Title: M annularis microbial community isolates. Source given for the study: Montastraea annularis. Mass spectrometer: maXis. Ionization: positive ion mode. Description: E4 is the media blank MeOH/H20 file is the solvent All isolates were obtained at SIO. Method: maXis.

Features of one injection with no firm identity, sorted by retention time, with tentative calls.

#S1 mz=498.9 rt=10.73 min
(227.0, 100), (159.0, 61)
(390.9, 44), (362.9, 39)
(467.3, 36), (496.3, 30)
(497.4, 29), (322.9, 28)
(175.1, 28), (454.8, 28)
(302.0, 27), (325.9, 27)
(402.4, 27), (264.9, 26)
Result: Reads as inorganic or metal-containing ion. Confidence 0.65.

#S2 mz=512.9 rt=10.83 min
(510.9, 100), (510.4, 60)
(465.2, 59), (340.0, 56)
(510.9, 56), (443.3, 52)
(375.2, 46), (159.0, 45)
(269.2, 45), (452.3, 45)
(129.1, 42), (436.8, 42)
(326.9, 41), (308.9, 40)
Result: Reads as inorganic or metal-containing ion. Confidence 0.65.

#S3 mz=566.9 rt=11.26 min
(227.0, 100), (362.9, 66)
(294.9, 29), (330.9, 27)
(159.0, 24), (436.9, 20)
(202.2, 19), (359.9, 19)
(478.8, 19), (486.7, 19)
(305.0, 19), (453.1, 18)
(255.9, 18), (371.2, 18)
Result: Reads as inorganic or metal-containing ion. Confidence 0.65.

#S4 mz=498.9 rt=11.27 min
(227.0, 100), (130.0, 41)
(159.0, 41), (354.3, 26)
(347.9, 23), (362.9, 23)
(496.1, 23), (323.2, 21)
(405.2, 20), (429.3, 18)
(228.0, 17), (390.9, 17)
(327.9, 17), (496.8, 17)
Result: Reads as inorganic or metal-containing ion. Confidence 0.65.

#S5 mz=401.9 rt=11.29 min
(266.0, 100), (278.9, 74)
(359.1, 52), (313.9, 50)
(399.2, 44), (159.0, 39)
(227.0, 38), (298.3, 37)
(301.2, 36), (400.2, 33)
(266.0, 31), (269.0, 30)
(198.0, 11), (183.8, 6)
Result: Reads as inorganic or metal-containing ion. Confidence 0.65.

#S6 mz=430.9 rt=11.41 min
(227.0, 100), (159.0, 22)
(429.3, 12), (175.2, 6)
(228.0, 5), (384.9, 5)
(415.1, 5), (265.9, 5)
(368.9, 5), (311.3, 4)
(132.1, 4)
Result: Reads as inorganic or metal-containing ion. Confidence 0.65.

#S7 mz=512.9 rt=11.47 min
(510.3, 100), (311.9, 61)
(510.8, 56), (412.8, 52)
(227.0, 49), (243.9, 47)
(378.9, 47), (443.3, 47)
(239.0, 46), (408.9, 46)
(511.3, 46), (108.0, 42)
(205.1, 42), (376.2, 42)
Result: Reads as inorganic or metal-containing ion. Confidence 0.65.

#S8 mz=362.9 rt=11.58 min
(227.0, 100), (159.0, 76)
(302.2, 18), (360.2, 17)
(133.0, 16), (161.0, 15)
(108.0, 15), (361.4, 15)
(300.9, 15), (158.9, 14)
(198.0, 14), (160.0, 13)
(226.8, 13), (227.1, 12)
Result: Reads as inorganic or metal-containing ion. Confidence 0.65.
